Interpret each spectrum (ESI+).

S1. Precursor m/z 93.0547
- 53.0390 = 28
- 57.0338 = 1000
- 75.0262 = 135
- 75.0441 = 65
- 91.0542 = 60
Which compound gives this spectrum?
Best ion formula, uncertain: C3H9O3+. tR 0.0 min.
Assigned peaks: 75.0441 C3H7O2+ (loss of H2O); 57.0338 C3H5O+ (loss of 2 H2O)
Structure candidates for C3H8O3 [M+H]+, most likely first: Glycerol, OCC(O)CO: 42%; propane-1,1,2-triol, CC(O)C(O)O: 10%; not listed: 48%

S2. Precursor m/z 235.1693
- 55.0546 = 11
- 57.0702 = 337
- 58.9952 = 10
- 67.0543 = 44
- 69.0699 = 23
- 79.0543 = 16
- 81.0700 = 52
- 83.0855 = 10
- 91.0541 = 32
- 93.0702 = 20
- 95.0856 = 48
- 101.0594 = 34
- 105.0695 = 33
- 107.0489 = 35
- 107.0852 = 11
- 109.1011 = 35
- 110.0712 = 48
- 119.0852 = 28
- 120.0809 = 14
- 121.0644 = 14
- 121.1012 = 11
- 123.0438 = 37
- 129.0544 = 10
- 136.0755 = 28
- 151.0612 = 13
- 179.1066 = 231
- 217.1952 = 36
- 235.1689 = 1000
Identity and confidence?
The ion is C15H23O2+. A better scan would help confirm this. tR 0.1 min.
Assigned peaks: 235.1689 precursor; 179.1066 C11H15O2+ (loss of C4H8); 123.0438 C7H7O2+; 121.0644 C8H9O+; 119.0852 C9H11+; 109.1011 C8H13+; 107.0489 C7H7O+; 105.0695 C8H9+; 101.0594 C5H9O2+; 95.0856 C7H11+; 93.0702 C7H9+; 91.0541 C7H7+; 81.0700 C6H9+; 79.0543 C6H7+; 69.0699 C5H9+; 67.0543 C5H7+; 57.0702 C4H9+

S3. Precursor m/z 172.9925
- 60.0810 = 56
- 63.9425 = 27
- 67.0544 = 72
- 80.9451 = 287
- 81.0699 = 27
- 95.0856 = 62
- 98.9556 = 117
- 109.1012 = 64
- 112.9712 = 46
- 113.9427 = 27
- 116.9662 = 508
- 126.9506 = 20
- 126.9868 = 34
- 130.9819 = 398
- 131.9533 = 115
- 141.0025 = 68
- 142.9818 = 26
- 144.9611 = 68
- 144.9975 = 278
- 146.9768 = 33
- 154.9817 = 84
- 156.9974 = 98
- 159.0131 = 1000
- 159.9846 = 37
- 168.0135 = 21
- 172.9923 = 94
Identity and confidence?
Reads as inorganic or metal-containing ion. tR 0.3 min.

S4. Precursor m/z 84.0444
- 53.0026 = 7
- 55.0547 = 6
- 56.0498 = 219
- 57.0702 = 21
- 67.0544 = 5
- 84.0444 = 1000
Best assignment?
Likely formula C4H5NO ([M+H]+, ion C4H6NO+). tR 0.1 min.
Assigned peaks: 84.0444 precursor; 56.0498 C3H6N+ (loss of CO)

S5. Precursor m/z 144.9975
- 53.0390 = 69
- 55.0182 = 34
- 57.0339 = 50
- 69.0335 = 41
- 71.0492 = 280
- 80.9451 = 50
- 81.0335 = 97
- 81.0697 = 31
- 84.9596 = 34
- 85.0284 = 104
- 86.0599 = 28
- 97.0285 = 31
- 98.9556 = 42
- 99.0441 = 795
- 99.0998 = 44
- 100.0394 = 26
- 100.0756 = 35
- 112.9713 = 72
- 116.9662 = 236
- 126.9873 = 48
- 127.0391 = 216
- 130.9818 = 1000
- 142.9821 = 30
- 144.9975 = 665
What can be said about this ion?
Reads as inorganic or metal-containing ion. A better scan would help confirm this. tR 0.4 min.

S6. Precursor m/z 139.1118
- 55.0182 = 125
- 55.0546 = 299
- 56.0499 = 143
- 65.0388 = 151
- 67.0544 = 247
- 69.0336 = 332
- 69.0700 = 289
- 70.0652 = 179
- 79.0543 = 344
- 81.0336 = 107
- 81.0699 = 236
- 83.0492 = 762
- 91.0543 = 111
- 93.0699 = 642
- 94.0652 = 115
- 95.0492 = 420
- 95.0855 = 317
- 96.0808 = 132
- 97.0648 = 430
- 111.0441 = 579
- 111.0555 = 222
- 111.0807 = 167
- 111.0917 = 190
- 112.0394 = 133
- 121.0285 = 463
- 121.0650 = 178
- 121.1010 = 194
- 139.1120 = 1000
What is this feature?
Losses from the precursor: H2O to 121.1010, C3H6 to 97.0648, C2H6O to 93.0699, C4H8 to 83.0492. Fragments with one fitting formula: 121.1010 C9H13+, 111.0917 C6H11N2+, 111.0807 C7H11O+, 97.0648 C6H9O+, 96.0808 C6H10N+, 95.0855 C7H11+, 95.0492 C6H7O+, 94.0652 C6H8N+, 93.0699 C7H9+, 83.0492 C5H7O+, 81.0699 C6H9+, 81.0336 C5H5O+, 79.0543 C6H7+, 70.0652 C4H8N+, 69.0700 C5H9+, 69.0336 C4H5O+, 67.0544 C5H7+, 65.0388 C5H5+, 55.0546 C4H7+, 55.0182 C3H3O+. Formula: undetermined. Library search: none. tR 0.0 min.

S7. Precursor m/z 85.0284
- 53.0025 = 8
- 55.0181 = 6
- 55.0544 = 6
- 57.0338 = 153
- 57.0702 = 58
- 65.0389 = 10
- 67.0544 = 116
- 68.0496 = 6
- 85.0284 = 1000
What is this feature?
Likely formula C4H4O2 ([M+H]+, ion C4H5O2+). tR 0.2 min.

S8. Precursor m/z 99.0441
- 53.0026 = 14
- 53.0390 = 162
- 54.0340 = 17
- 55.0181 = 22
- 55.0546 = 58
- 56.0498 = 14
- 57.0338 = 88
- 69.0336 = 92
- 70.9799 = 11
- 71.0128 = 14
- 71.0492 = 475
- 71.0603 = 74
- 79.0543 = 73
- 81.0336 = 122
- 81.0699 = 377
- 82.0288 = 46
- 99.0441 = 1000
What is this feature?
Likely formula C5H6O2 ([M+H]+, ion C5H7O2+). tR 0.2 min.
Assigned peaks: 99.0441 precursor; 81.0336 C5H5O+ (loss of H2O); 71.0492 C4H7O+ (loss of CO); 69.0336 C4H5O+ (loss of CH2O); 57.0338 C3H5O+ (loss of C2H2O); 55.0546 C4H7+ (loss of CO2); 55.0181 C3H3O+ (loss of C2H4O); 53.0390 C4H5+ (loss of CH2O2)
Structure candidates for C5H6O2 [M+H]+, most likely first: 3,3-dimethylcyclopropane-1,2-dione, CC1(C)C(=O)C1=O: 4%; 1-(3-methyloxiren-2-yl)ethanone, CC(=O)C1=C(C)O1: 4%; CC1C=CC(=O)O1: 4%; not listed: 88%

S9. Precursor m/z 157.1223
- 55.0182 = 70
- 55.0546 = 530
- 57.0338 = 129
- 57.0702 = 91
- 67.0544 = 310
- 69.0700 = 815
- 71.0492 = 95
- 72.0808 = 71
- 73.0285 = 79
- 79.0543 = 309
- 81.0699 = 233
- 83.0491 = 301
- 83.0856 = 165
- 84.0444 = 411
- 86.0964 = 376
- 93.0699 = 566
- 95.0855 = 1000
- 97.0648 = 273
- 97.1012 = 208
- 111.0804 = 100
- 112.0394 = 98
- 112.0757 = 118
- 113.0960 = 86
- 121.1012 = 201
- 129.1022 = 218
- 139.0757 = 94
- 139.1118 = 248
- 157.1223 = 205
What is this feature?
Losses from the precursor: H2O to 139.1118, 2 H2O to 121.1012, C2H6O to 111.0804, C2H4O2 to 97.1012. Fragments with one fitting formula: 139.1118 C9H15O+, 129.1022 C6H13N2O+, 113.0960 C7H13O+, 112.0757 C6H10NO+, 111.0804 C7H11O+, 97.1012 C7H13+, 97.0648 C6H9O+, 95.0855 C7H11+, 86.0964 C5H12N+, 84.0444 C4H6NO+, 83.0856 C6H11+, 83.0491 C5H7O+, 81.0699 C6H9+, 73.0285 C3H5O2+, 71.0492 C4H7O+, 69.0700 C5H9+, 67.0544 C5H7+, 57.0702 C4H9+, 57.0338 C3H5O+, 55.0546 C4H7+, 55.0182 C3H3O+. Formula: undetermined. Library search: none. tR 0.0 min.

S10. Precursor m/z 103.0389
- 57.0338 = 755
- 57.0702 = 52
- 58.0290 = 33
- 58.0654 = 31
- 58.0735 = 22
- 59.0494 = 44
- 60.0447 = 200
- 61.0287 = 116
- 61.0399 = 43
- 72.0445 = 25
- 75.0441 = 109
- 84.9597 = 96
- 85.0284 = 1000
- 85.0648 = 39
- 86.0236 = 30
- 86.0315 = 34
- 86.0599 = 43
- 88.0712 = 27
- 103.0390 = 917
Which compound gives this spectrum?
Best ion formula, uncertain: C4H7O3+. tR 0.0 min.
Assigned peaks: 103.0390 precursor; 85.0284 C4H5O2+ (loss of H2O); 75.0441 C3H7O2+ (loss of CO); 61.0287 C2H5O2+ (loss of C2H2O); 59.0494 C3H7O+ (loss of CO2); 57.0338 C3H5O+ (loss of CH2O2)

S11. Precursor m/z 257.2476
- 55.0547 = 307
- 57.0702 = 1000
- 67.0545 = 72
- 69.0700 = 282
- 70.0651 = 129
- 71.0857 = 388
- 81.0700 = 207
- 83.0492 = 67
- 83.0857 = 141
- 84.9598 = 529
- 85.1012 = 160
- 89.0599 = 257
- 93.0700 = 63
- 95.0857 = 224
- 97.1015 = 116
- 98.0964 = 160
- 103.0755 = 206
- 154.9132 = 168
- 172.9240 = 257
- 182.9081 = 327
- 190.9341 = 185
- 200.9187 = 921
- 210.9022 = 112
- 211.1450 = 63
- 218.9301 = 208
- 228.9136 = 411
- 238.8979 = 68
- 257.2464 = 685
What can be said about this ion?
Fragments with one fitting formula: 103.0755 C5H11O2+, 97.1015 C7H13+, 89.0599 C4H9O2+, 85.1012 C6H13+, 83.0857 C6H11+, 71.0857 C5H11+, 69.0700 C5H9+, 57.0702 C4H9+, 55.0547 C4H7+. Formula: undetermined. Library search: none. tR 0.2 min.

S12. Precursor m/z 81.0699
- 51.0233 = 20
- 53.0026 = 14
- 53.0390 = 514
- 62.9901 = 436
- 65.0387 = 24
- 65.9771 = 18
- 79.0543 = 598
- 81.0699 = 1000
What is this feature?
The ion is C6H9+. tR 0.1 min.

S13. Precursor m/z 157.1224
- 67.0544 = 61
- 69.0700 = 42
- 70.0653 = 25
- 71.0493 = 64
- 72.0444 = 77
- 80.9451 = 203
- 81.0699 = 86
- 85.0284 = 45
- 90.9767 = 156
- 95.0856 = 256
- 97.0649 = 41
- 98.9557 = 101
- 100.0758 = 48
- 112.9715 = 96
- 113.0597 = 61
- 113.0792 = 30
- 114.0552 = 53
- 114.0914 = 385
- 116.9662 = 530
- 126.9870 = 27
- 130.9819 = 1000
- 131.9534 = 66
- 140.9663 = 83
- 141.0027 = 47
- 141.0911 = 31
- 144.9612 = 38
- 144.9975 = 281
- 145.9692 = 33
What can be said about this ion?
Likely formula C9H16O2 ([M+H]+, ion C9H17O2+). Much of the strong signal is not assigned to this ion. tR 0.3 min.

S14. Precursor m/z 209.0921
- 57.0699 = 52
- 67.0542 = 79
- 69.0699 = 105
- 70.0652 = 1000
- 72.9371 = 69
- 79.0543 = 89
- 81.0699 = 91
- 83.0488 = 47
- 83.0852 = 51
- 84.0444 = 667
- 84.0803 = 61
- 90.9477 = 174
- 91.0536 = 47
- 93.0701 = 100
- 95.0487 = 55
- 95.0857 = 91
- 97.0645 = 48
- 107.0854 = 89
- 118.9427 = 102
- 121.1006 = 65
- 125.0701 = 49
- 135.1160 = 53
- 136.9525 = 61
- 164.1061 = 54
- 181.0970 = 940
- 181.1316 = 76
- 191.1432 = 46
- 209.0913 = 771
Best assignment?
Best ion formula, uncertain: C10H13N2O3+. tR 0.1 min.
Assigned peaks: 209.0913 precursor; 181.0970 C9H13N2O2+ (loss of CO); 125.0701 C6H9N2O+ (loss of C4H4O2); 121.1006 C9H13+ (loss of CN2O3); 107.0854 C8H11+; 97.0645 C6H9O+; 95.0857 C7H11+; 95.0487 C6H7O+; 93.0701 C7H9+; 91.0536 C7H7+; 84.0803 C5H10N+; 84.0444 C4H6NO+; 83.0852 C6H11+; 83.0488 C5H7O+; 81.0699 C6H9+; 79.0543 C6H7+; 70.0652 C4H8N+; 69.0699 C5H9+; 67.0542 C5H7+; 57.0699 C4H9+
Structure candidates, most likely first: Cyclo(Pro-Glu), O=C(O)CCC1NC(=O)C2CCCN2C1=O as [M+H-H2O]+: 39%; 1,7-diazatricyclo[7.3.0.03,7]dodecane-2,6,8-trione, O=C1C2CCC(=O)N2C(=O)C2CCCN12 as [M+H]+: 7%; PyroGlu-Pro, O=C1CCC(C(=O)N2CCCC2C(=O)O)N1 as [M+H-H2O]+: 4%; not listed: 50%

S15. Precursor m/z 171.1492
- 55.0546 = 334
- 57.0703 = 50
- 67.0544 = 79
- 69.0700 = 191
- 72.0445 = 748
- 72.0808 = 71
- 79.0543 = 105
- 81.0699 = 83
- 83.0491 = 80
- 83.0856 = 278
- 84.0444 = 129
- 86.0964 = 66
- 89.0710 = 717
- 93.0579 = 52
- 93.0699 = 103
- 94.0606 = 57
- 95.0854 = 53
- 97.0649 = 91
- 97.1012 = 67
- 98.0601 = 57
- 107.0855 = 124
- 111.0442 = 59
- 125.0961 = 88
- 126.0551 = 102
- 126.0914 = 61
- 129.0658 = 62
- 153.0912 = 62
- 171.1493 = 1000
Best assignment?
Likely formula C9H18N2O ([M+H]+, ion C9H19N2O+). tR 0.1 min.
Assigned peaks: 171.1493 precursor; 126.0914 C7H12NO+ (loss of C2H7N); 125.0961 C8H13O+ (loss of CH6N2); 107.0855 C8H11+ (loss of CH8N2O); 98.0601 C5H8NO+ (loss of C4H11N); 97.1012 C7H13+ (loss of C2H6N2O); 97.0649 C6H9O+ (loss of C3H10N2); 95.0854 C7H11+ (loss of C2H8N2O); 93.0699 C7H9+ (loss of C2H10N2O); 89.0710 C3H9N2O+ (loss of C6H10); 86.0964 C5H12N+ (loss of C4H7NO); 84.0444 C4H6NO+ (loss of C5H13N); 83.0856 C6H11+ (loss of C3H8N2O); 83.0491 C5H7O+ (loss of C4H12N2); 81.0699 C6H9+ (loss of C3H10N2O); 79.0543 C6H7+ (loss of C3H12N2O); 72.0808 C4H10N+ (loss of C5H9NO); 72.0445 C3H6NO+ (loss of C6H13N); 69.0700 C5H9+; 67.0544 C5H7+; 57.0703 C4H9+; 55.0546 C4H7+
Structure candidates for C9H18N2O [M+H]+, most likely first: 3-Cyclohexyl-1,1-dimethylurea, CN(C)C(=O)NC1CCCCC1: 16%; [(E)-hex-2-enyl] N,N-dimethylcarbamimidate, CCCC=CCOC(=N)N(C)C: 5%; not listed: 79%

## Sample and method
Mass spectrometer: Q Exactive
Run type: blank
Method: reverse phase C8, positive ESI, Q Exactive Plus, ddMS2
Data set: Mice GIMap Large-Intestine Positive
